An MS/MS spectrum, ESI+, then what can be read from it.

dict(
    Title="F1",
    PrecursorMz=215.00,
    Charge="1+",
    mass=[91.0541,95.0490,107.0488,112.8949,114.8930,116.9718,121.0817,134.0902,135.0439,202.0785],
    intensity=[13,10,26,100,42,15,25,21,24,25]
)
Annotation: Likely inorganic or metal-containing ion. A better scan would help confirm this. It comes off at 793 s.

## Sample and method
Species named by the depositors: Water
Method: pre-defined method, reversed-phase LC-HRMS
Material: river water passive sampler extract
Accession: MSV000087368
